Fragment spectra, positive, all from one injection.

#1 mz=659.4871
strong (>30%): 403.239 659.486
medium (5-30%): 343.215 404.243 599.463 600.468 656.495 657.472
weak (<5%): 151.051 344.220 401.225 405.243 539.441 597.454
Ion formula probably C38H68NaO7+. Eluted at 10.0 min.

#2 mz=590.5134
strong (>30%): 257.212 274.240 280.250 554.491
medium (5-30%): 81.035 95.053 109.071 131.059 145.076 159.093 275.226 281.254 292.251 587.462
Losses from the precursor: 2 H2O to 554.491. Low-mass fragments fit 145.076 C9H9N2+. Eluted at 10.0 min.

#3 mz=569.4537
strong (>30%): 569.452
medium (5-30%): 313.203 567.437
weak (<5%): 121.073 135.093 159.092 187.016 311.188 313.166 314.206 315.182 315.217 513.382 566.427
Low-mass fragments fit 159.092 C10H11N2+. Formula candidates: C32H61N2O6+ (score 0.19, explains 45%). Eluted at 10.1 min.

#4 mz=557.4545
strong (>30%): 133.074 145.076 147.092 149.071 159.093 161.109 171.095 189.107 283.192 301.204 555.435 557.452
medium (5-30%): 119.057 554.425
Low-mass fragments fit 147.092 C9H11N2+, 145.076 C9H9N2+. Eluted at 10.2 min.

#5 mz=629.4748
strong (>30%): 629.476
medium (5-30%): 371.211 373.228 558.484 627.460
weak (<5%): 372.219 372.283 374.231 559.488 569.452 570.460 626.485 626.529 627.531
Ion formula probably C37H66NaO6+. Eluted at 10.2 min.

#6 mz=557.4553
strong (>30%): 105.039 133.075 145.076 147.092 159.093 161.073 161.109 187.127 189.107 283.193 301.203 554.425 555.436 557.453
Low-mass fragments fit 147.092 C9H11N2+, 145.076 C9H9N2+. Eluted at 10.2 min.

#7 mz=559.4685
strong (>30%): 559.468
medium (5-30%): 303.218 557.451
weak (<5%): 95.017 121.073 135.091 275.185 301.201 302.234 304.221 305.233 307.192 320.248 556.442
Low-mass fragments fit 135.091 C8H11N2+. Eluted at 10.3 min.

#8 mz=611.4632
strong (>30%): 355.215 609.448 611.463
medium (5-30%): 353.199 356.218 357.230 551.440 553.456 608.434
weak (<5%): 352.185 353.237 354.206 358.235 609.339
Losses from the precursor: C2H4O2 to 551.440. Eluted at 10.3 min.

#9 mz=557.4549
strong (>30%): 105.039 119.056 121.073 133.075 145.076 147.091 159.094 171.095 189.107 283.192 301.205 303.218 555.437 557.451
Low-mass fragments fit 147.091 C9H11N2+, 145.076 C9H9N2+. Eluted at 10.3 min.

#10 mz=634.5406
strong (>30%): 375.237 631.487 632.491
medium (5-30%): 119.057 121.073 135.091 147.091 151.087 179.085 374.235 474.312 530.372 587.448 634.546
Low-mass fragments fit 151.087 C8H11N2O+, 147.091 C9H11N2+. Eluted at 10.4 min.

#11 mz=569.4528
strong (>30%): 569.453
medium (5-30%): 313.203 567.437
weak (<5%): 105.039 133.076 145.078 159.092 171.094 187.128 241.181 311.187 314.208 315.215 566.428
Low-mass fragments fit 159.092 C10H11N2+, 133.076 C8H9N2+. Eluted at 10.4 min.

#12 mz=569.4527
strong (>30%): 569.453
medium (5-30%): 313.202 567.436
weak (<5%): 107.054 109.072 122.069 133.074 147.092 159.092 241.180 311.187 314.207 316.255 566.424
Low-mass fragments fit 159.092 C10H11N2+, 147.092 C9H11N2+. Eluted at 10.5 min.

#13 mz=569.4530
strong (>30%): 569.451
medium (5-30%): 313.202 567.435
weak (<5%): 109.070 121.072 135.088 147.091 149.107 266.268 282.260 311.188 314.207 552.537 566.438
Low-mass fragments fit 149.107 C9H13N2+. Formula candidates: C32H61N2O6+ (score 0.13, explains 38%). Eluted at 10.5 min.

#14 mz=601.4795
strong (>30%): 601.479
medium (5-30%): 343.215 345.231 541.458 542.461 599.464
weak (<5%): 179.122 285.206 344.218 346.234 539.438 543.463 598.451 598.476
Losses from the precursor: C2H4O2 to 541.458. Formula candidates: C33H65N2O7+ (score 0.18, explains 48%). Eluted at 10.5 min.

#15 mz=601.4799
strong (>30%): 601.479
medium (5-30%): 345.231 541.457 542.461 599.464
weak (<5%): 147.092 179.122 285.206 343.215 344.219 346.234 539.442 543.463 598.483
Losses from the precursor: C2H4O2 to 541.457. Formula candidates: C33H65N2O7+ (score 0.14, explains 60%). Eluted at 10.6 min.

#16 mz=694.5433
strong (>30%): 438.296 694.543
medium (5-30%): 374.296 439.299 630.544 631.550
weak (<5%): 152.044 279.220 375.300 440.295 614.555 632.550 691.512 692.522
Reads as inorganic or metal-containing ion. This scan alone may not settle the call. Eluted at 10.7 min.

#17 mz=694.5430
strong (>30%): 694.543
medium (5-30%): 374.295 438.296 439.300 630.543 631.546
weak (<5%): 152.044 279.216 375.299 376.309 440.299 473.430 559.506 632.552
Reads as inorganic or metal-containing ion. This scan alone may not settle the call. Eluted at 10.7 min.

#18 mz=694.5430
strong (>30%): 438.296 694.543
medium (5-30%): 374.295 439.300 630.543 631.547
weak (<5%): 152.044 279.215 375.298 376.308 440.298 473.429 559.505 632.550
Reads as inorganic or metal-containing ion. This scan alone may not settle the call. Eluted at 10.7 min.

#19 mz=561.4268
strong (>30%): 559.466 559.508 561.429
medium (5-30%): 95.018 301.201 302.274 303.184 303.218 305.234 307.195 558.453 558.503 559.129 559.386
Unknown. Eluted at 10.7 min.

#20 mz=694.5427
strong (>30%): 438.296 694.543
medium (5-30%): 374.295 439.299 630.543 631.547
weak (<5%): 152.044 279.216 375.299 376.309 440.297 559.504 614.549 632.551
Reads as inorganic or metal-containing ion. This scan alone may not settle the call. Eluted at 10.7 min.

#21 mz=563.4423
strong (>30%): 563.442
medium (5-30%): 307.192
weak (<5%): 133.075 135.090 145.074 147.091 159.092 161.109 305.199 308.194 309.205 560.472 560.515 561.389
Low-mass fragments fit 159.092 C10H11N2+, 147.091 C9H11N2+. Eluted at 11.0 min.

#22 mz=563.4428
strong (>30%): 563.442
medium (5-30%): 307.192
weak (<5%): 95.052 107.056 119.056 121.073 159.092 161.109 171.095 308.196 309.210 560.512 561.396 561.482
Low-mass fragments fit 159.092 C10H11N2+. Eluted at 11.0 min.

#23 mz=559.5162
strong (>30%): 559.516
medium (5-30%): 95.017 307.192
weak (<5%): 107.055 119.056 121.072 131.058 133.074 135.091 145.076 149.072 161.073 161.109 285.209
Low-mass fragments fit 145.076 C9H9N2+, 135.091 C8H11N2+. Eluted at 11.1 min.

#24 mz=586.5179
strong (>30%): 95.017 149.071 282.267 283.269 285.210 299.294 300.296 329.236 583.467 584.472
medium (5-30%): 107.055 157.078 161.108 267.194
No confident match or formula. Eluted at 11.1 min.

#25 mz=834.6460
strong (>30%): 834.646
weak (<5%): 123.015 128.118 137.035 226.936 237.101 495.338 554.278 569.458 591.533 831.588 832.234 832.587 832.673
Ion formula probably C47H89NNaO9+. This ion alone may not settle the call. Eluted at 11.3 min.

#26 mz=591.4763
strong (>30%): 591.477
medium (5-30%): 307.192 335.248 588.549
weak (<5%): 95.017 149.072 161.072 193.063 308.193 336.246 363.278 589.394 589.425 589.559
No confident match or formula. Eluted at 11.8 min.

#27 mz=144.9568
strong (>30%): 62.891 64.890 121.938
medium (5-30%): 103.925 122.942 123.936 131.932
Reads as inorganic or metal-containing ion. Eluted at 11.8 min.

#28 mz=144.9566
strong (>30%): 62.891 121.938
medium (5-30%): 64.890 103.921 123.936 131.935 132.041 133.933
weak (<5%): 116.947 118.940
Reads as inorganic or metal-containing ion. Eluted at 11.9 min.

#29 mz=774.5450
strong (>30%): 163.986 633.526 [C39H72NO3P+•] 731.501 [C41H73NaO7P+ (loss of C2H5N)] 732.505 [C41H74NaO7P+•] 774.543 [C43H78NNaO7P+ (precursor)]
medium (5-30%): 120.938 184.052 307.290 463.217 611.542 634.526 733.505 771.628 772.587
Tentatively the lipid PE O-38:5 (C43H78NO7P, [M+Na]+). This ion alone may not settle the call. Eluted at 12.1 min.

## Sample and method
Species: Sarcophyton glaucum
Acquired on: maXis
Sample metadata: material: soft coral crude extract; extract: dichloromethane-methanol (1:1); latitude and longitude as deposited: 7.27 N, 134.53 E; setting: Short Drop-Off; method: C18 reverse phase, ESI positive, maXis; strain: S. glaucum clade F
Title: Sarcophyton coral samples from Palau
Repository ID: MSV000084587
